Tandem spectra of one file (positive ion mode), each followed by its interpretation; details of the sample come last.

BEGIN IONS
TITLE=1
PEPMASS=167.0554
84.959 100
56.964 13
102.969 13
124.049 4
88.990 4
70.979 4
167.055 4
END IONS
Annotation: Ion formula probably C6H7N4O2+. This spectrum alone may not be enough to confirm it. Much of the strong signal is not assigned to this ion. tR 8.3 min.

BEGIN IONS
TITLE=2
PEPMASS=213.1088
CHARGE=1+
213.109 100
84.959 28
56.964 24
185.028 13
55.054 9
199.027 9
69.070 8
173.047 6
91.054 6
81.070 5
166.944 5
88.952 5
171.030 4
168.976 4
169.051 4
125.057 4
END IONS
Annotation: Ion formula probably C9H18NaO4+. This spectrum alone may not be enough to confirm it. tR 8.3 min.

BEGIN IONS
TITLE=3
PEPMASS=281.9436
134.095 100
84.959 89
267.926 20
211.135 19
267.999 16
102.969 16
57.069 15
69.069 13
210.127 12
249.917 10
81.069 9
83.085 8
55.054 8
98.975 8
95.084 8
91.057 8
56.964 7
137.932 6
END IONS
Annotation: Small ions: 81.069 C6H9+, 69.069 C5H9+, 57.069 C4H9+, 55.054 C4H7+. tR 8.2 min.

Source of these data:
Species: Homo sapiens
Instrument: Orbitrap Fusion Lumos
Preparation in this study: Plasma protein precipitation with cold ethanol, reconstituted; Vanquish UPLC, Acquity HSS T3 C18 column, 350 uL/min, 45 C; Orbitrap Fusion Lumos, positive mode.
Group: suite 2 material B
Material: plasma (NIST RM 8231 suite)
Extract: cold ethanol protein precipitation
Method: C18 HSS T3, positive mode
Data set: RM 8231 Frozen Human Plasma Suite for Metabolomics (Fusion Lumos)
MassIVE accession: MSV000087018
